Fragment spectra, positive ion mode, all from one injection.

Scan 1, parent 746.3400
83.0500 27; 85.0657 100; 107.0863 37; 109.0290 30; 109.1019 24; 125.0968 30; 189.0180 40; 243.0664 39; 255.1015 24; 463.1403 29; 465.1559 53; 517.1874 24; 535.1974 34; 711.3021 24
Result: Mass differences fit H2O + NH3 to 711.3021. Low-mass fragments fit 125.0968 C8H13O+, 109.1019 C8H13+, 109.0290 C6H5O2+, 107.0863 C8H11+, 85.0657 C5H9O+, 83.0500 C5H7O+. Formula: undetermined. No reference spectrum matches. Observed at 3.3 min.

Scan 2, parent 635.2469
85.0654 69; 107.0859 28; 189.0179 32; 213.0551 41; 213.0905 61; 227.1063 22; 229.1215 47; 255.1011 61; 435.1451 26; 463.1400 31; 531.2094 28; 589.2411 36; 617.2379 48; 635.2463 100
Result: Tentative composition C35H39O11+. Estimated probability 0.54. Observed at 3.3 min.
Fragment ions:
635.2463 C35H39O11+ (precursor)
617.2379 C35H37O10+ (H2O lost)
463.1400 C26H23O8+
435.1451 C25H23O7+
255.1011 C16H15O3+
227.1063 C15H15O2+
213.0905 C14H13O2+
213.0551 C13H9O3+
107.0859 C8H11+
85.0654 C5H9O+

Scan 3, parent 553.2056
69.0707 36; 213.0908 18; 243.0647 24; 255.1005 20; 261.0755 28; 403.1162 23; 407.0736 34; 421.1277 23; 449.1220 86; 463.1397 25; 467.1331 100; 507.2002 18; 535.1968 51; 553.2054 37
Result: Likely formula C30H32O10 ([M+H]+, ion C30H33O10+). Estimated probability 0.86. Observed at 3.3 min.
Fragment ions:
553.2054 C30H33O10+ (precursor)
535.1968 C30H31O9+ (H2O lost)
507.2002 C29H31O8+ (CH2O2 lost)
467.1331 C25H23O9+ (C5H10O lost)
463.1397 C26H23O8+ (C4H10O2 lost)
449.1220 C25H21O8+
421.1277 C24H21O7+
261.0755 C14H13O5+
243.0647 C14H11O4+
213.0908 C14H13O2+
69.0707 C5H9+

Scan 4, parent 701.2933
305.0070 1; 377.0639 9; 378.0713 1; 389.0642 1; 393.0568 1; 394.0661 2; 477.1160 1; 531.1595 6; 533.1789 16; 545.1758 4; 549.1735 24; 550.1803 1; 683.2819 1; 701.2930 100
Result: Likely formula C38H46O11 ([M+Na]+, ion C38H46NaO11+). Class: Benzopyrans. Another ion of the same compound would help confirm this. Estimated probability 0.78. Observed at 3.3 min.
Fragment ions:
701.2930 C38H46NaO11+ (precursor)
683.2819 C38H44NaO10+ (H2O lost)
549.1735 C28H30NaO10+
477.1160 C24H22NaO9+
393.0568 C19H14NaO8+
389.0642 C20H14NaO7+
377.0639 C19H14NaO7+

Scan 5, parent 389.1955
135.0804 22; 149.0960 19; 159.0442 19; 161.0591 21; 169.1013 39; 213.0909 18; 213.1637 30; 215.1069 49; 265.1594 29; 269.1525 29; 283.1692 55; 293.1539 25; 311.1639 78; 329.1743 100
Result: Likely formula C22H28O6 ([M+H]+, ion C22H29O6+). Estimated probability 0.82. Observed at 3.2 min.
Fragment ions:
329.1743 C20H25O4+ (C2H4O2 lost)
311.1639 C20H23O3+ (C2H6O3 lost)
293.1539 C20H21O2+ (C2H8O4 lost)
283.1692 C19H23O2+
265.1594 C19H21O+
215.1069 C14H15O2+
213.1637 C16H21+
213.0909 C14H13O2+
169.1013 C13H13+
161.0591 C10H9O2+
159.0442 C10H7O2+
149.0960 C10H13O+
135.0804 C9H11O+
Ranked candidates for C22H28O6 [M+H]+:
CC(=O)OC1CC(=O)C2(C)C(CCC34OC3C3=C(C)C(=O)OC3CC42)C1(C)C (in silico) 0.08
CC(=O)OC1C(=O)CC2(C)C(CCC34OC3C3=C(C)C(=O)OC3CC24)C1(C)C (in silico) 0.03
not listed 0.89

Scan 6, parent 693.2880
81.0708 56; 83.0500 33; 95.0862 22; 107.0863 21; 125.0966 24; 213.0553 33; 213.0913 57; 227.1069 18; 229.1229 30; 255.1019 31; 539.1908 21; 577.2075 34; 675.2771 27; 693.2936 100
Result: Mass differences fit H2O to 675.2771. Candidate ion formulas, none certain: C36H44F3O10+ (100% of fragment height); C33H45N2O14+ (100% of fragment height). If right, neutral C36H43F3O10, [M+H]+. Under C36H44F3O10+: peaks explained: 675.2771 C36H42F3O9+, 227.1069 C15H15O2+, 213.0913 C14H13O2+, 125.0966 C8H13O+, 95.0862 C7H11+, 83.0500 C5H7O+, 81.0708 C6H9+. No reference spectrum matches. Observed at 3.2 min.

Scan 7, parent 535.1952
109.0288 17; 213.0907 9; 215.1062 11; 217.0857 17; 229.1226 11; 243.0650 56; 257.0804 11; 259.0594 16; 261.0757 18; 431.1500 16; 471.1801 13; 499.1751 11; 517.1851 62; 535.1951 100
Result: Likely formula C30H30O9 ([M+H]+, ion C30H31O9+). Estimated probability 0.78. Observed at 3.2 min.
Fragment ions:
535.1951 C30H31O9+ (precursor)
517.1851 C30H29O8+ (H2O lost)
499.1751 C30H27O7+ (2 H2O lost)
471.1801 C29H27O6+ (CH2O2 + H2O lost)
431.1500 C26H23O6+
261.0757 C14H13O5+
259.0594 C14H11O5+
257.0804 C15H13O4+
243.0650 C14H11O4+
229.1226 C15H17O2+
217.0857 C13H13O3+
215.1062 C14H15O2+
213.0907 C14H13O2+
109.0288 C6H5O2+

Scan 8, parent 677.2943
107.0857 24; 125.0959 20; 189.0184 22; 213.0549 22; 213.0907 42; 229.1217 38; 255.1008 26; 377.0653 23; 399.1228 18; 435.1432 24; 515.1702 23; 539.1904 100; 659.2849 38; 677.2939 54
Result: Tentative composition C38H45O11+. Estimated probability 0.78. Observed at 3.3 min.
Fragment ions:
677.2939 C38H45O11+ (precursor)
659.2849 C38H43O10+ (H2O lost)
539.1904 C29H31O10+
515.1702 C30H27O8+
435.1432 C25H23O7+
399.1228 C25H19O5+
377.0653 C21H13O7+
255.1008 C16H15O3+
229.1217 C15H17O2+
213.0907 C14H13O2+
213.0549 C13H9O3+
125.0959 C8H13O+
107.0857 C8H11+

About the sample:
Sample origin: Garcinia hanburyi
Mass spectrometer: Q Exactive
Preparation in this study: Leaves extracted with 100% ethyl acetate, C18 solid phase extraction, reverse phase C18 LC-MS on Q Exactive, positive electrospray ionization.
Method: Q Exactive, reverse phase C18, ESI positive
Extract: ethyl acetate (100%)
Material: leaves
Dataset: sdiv ecometabolomics toydataset
Keywords: ecometabolomics
Repository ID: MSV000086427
